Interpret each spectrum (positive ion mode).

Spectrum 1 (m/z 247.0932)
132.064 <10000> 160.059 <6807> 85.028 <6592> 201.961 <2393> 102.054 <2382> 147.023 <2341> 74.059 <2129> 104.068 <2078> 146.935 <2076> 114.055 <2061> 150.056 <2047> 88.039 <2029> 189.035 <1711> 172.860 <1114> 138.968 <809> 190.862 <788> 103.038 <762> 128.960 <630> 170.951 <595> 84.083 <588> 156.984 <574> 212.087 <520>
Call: Composition C9H15N2O6+; not identified further. Observed at 1.6 min.

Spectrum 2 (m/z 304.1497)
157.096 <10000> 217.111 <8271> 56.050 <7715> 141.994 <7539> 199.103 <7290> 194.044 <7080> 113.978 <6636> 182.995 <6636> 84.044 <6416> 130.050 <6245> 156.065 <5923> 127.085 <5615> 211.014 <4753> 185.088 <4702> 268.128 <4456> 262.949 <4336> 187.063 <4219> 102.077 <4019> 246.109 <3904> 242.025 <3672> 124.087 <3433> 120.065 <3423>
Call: Ion formula probably C12H22N3O6+. This spectrum alone may not be enough to confirm it. Observed at 1.6 min.

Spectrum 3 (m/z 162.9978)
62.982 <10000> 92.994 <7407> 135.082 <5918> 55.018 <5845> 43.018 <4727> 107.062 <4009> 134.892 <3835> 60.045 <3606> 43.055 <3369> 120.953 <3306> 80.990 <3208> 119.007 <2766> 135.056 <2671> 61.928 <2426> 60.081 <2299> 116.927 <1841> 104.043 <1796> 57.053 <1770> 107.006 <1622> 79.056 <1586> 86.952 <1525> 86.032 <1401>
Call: Losses from the precursor: CO2 to 119.007. No formula scored well. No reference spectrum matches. Observed at 1.7 min.

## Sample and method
Organism or sample type: Homo sapiens
MS platform: 6545 Q-TOF LC/MS
This injection: dose: 5 uL injection; method: reversed-phase LC
Project: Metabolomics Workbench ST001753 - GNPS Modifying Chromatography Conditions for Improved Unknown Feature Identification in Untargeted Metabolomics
